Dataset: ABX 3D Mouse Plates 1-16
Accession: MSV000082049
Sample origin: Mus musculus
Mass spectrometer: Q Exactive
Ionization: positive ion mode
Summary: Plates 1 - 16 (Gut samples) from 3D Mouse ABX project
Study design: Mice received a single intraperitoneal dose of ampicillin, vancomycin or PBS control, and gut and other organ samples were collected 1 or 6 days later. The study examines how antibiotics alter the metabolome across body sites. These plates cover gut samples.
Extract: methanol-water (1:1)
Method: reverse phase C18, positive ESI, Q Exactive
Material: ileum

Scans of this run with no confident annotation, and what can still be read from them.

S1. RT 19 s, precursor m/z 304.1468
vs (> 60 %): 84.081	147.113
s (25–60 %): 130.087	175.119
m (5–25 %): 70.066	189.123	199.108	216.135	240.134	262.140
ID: Fragments with one fitting formula: 147.113 C6H15N2O2+, 130.087 C6H12NO2+, 84.081 C5H10N+, 70.066 C4H8N+.

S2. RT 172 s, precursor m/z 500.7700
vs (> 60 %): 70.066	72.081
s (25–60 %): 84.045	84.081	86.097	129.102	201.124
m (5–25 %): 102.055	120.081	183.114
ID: Fragments with one fitting formula: 120.081 C8H10N+, 102.055 C4H8NO2+, 86.097 C5H12N+, 84.081 C5H10N+, 84.045 C4H6NO+, 72.081 C4H10N+, 70.066 C4H8N+.

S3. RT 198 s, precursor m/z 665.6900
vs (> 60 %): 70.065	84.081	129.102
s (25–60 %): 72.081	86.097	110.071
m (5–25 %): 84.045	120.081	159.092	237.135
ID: Fragments with one fitting formula: 159.092 C10H11N2+, 129.102 C6H13N2O+, 120.081 C8H10N+, 110.071 C5H8N3+, 86.097 C5H12N+, 84.081 C5H10N+, 84.045 C4H6NO+, 72.081 C4H10N+, 70.065 C4H8N+. Tentative formulas, best first: C43H89N2O2+ 0.21.

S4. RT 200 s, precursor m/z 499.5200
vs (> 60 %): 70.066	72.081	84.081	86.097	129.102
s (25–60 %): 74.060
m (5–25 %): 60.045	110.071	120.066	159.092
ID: Fragments with one fitting formula: 159.092 C10H11N2+, 129.102 C6H13N2O+, 120.066 C4H10NO3+, 110.071 C5H8N3+, 86.097 C5H12N+, 84.081 C5H10N+, 74.060 C3H8NO+, 72.081 C4H10N+, 70.066 C4H8N+, 60.045 C2H6NO+. Tentative formulas, best first: C31H67N2O2+ 0.28.

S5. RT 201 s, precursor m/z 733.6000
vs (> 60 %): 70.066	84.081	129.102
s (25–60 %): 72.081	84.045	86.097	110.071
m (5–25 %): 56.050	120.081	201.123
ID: Fragments with one fitting formula: 129.102 C6H13N2O+, 120.081 C8H10N+, 110.071 C5H8N3+, 86.097 C5H12N+, 84.081 C5H10N+, 84.045 C4H6NO+, 72.081 C4H10N+, 70.066 C4H8N+, 56.050 C3H6N+.

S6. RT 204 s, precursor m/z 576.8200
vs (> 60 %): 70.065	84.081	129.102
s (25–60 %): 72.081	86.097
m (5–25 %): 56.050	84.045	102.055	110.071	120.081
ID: Fragments with one fitting formula: 129.102 C6H13N2O+, 120.081 C8H10N+, 110.071 C5H8N3+, 102.055 C4H8NO2+, 86.097 C5H12N+, 84.081 C5H10N+, 84.045 C4H6NO+, 72.081 C4H10N+, 70.065 C4H8N+, 56.050 C3H6N+.

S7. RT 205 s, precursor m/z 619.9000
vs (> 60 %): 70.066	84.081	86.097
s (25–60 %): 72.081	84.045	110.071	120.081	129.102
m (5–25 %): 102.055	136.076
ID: Fragments with one fitting formula: 136.076 C8H10NO+, 129.102 C6H13N2O+, 120.081 C8H10N+, 110.071 C5H8N3+, 102.055 C4H8NO2+, 86.097 C5H12N+, 84.081 C5H10N+, 84.045 C4H6NO+, 72.081 C4H10N+, 70.066 C4H8N+.

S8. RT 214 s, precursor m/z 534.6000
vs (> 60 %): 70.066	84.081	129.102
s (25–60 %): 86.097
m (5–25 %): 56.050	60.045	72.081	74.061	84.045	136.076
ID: Fragments with one fitting formula: 136.076 C8H10NO+, 129.102 C6H13N2O+, 86.097 C5H12N+, 84.081 C5H10N+, 84.045 C4H6NO+, 74.061 C3H8NO+, 72.081 C4H10N+, 70.066 C4H8N+, 60.045 C2H6NO+, 56.050 C3H6N+.

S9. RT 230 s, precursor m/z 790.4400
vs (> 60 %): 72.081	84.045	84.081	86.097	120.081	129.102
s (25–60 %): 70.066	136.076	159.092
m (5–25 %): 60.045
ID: Fragments with one fitting formula: 159.092 C10H11N2+, 136.076 C8H10NO+, 129.102 C6H13N2O+, 120.081 C8H10N+, 86.097 C5H12N+, 84.081 C5H10N+, 84.045 C4H6NO+, 72.081 C4H10N+, 70.066 C4H8N+, 60.045 C2H6NO+.

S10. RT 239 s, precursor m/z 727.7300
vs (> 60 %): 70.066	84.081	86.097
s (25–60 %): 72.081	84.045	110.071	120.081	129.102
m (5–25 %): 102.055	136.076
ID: Fragments with one fitting formula: 136.076 C8H10NO+, 129.102 C6H13N2O+, 120.081 C8H10N+, 110.071 C5H8N3+, 102.055 C4H8NO2+, 86.097 C5H12N+, 84.081 C5H10N+, 84.045 C4H6NO+, 72.081 C4H10N+, 70.066 C4H8N+. Tentative formulas, best first: C45H95N2O4+ 0.11.

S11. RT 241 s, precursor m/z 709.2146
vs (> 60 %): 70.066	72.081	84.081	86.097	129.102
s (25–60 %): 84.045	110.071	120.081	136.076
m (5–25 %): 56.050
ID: Fragments with one fitting formula: 136.076 C8H10NO+, 129.102 C6H13N2O+, 120.081 C8H10N+, 110.071 C5H8N3+, 86.097 C5H12N+, 84.081 C5H10N+, 84.045 C4H6NO+, 72.081 C4H10N+, 70.066 C4H8N+, 56.050 C3H6N+.

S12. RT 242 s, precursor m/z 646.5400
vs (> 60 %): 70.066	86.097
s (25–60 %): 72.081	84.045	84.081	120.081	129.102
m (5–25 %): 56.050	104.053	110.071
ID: Fragments with one fitting formula: 129.102 C6H13N2O+, 120.081 C8H10N+, 110.071 C5H8N3+, 86.097 C5H12N+, 84.081 C5H10N+, 84.045 C4H6NO+, 72.081 C4H10N+, 70.066 C4H8N+, 56.050 C3H6N+.

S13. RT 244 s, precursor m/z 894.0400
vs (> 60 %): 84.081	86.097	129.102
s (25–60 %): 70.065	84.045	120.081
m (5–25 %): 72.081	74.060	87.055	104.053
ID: Fragments with one fitting formula: 120.081 C8H10N+, 87.055 C3H7N2O+, 86.097 C5H12N+, 84.081 C5H10N+, 84.045 C4H6NO+, 74.060 C3H8NO+, 72.081 C4H10N+, 70.065 C4H8N+.

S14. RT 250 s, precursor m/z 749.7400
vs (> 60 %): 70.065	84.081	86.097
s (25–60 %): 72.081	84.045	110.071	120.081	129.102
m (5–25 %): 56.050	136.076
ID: Fragments with one fitting formula: 136.076 C8H10NO+, 120.081 C8H10N+, 110.071 C5H8N3+, 86.097 C5H12N+, 84.081 C5H10N+, 84.045 C4H6NO+, 72.081 C4H10N+, 70.065 C4H8N+, 56.050 C3H6N+.

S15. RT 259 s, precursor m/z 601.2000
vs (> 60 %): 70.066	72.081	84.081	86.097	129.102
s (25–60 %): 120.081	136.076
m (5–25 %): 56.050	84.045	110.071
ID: Fragments with one fitting formula: 136.076 C8H10NO+, 120.081 C8H10N+, 110.071 C5H8N3+, 86.097 C5H12N+, 84.081 C5H10N+, 84.045 C4H6NO+, 72.081 C4H10N+, 70.066 C4H8N+, 56.050 C3H6N+.

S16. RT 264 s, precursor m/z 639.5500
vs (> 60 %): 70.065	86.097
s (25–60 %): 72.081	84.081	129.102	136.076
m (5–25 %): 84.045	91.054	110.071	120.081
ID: Fragments with one fitting formula: 136.076 C8H10NO+, 129.102 C6H13N2O+, 120.081 C8H10N+, 110.071 C5H8N3+, 91.054 C7H7+, 86.097 C5H12N+, 84.081 C5H10N+, 84.045 C4H6NO+, 72.081 C4H10N+, 70.065 C4H8N+.

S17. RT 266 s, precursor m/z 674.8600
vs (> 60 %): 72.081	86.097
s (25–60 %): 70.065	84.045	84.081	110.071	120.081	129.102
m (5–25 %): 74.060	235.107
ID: Fragments with one fitting formula: 120.081 C8H10N+, 110.071 C5H8N3+, 86.097 C5H12N+, 84.081 C5H10N+, 84.045 C4H6NO+, 74.060 C3H8NO+, 72.081 C4H10N+, 70.065 C4H8N+.

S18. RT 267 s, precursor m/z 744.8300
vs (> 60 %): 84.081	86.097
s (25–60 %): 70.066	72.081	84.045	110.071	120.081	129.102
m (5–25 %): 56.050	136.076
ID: Fragments with one fitting formula: 136.076 C8H10NO+, 129.102 C6H13N2O+, 120.081 C8H10N+, 110.071 C5H8N3+, 86.097 C5H12N+, 84.081 C5H10N+, 84.045 C4H6NO+, 72.081 C4H10N+, 70.066 C4H8N+, 56.050 C3H6N+. Tentative formulas, best first: C52H106N+ 0.14.

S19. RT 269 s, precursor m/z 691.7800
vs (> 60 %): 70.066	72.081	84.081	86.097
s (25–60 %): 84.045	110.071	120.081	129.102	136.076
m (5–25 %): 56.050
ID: Fragments with one fitting formula: 136.076 C8H10NO+, 129.102 C6H13N2O+, 120.081 C8H10N+, 110.071 C5H8N3+, 86.097 C5H12N+, 84.081 C5H10N+, 84.045 C4H6NO+, 72.081 C4H10N+, 70.066 C4H8N+, 56.050 C3H6N+. Tentative formulas, best first: C47H99N2+ 0.34.

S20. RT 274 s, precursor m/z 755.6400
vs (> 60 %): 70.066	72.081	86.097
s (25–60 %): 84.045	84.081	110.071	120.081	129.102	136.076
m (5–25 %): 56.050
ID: Fragments with one fitting formula: 136.076 C8H10NO+, 129.102 C6H13N2O+, 120.081 C8H10N+, 110.071 C5H8N3+, 86.097 C5H12N+, 84.081 C5H10N+, 84.045 C4H6NO+, 72.081 C4H10N+, 70.066 C4H8N+, 56.050 C3H6N+.

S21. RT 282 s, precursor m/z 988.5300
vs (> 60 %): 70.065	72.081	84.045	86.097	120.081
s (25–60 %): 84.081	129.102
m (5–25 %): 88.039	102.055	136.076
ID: Fragments with one fitting formula: 136.076 C8H10NO+, 129.102 C6H13N2O+, 120.081 C8H10N+, 102.055 C4H8NO2+, 88.039 C3H6NO2+, 86.097 C5H12N+, 84.081 C5H10N+, 84.045 C4H6NO+, 72.081 C4H10N+, 70.065 C4H8N+.

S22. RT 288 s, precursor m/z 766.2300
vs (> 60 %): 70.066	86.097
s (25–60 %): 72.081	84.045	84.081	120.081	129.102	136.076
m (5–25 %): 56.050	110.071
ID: Fragments with one fitting formula: 136.076 C8H10NO+, 129.102 C6H13N2O+, 120.081 C8H10N+, 110.071 C5H8N3+, 86.097 C5H12N+, 84.081 C5H10N+, 84.045 C4H6NO+, 72.081 C4H10N+, 70.066 C4H8N+, 56.050 C3H6N+.

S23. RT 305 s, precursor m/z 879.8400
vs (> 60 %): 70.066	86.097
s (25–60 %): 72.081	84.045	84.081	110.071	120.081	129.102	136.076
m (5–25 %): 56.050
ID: Fragments with one fitting formula: 136.076 C8H10NO+, 129.102 C6H13N2O+, 120.081 C8H10N+, 110.071 C5H8N3+, 86.097 C5H12N+, 84.081 C5H10N+, 84.045 C4H6NO+, 72.081 C4H10N+, 70.066 C4H8N+, 56.050 C3H6N+.

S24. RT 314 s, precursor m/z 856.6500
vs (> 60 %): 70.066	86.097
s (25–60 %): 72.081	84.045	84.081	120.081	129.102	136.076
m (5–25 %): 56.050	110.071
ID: Fragments with one fitting formula: 136.076 C8H10NO+, 129.102 C6H13N2O+, 120.081 C8H10N+, 110.071 C5H8N3+, 86.097 C5H12N+, 84.081 C5H10N+, 84.045 C4H6NO+, 72.081 C4H10N+, 70.066 C4H8N+, 56.050 C3H6N+.

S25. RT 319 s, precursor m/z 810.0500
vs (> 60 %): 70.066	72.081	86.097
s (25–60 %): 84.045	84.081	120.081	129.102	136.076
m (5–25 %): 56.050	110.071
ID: Fragments with one fitting formula: 129.102 C6H13N2O+, 120.081 C8H10N+, 110.071 C5H8N3+, 86.097 C5H12N+, 84.081 C5H10N+, 84.045 C4H6NO+, 72.081 C4H10N+, 70.066 C4H8N+, 56.050 C3H6N+.
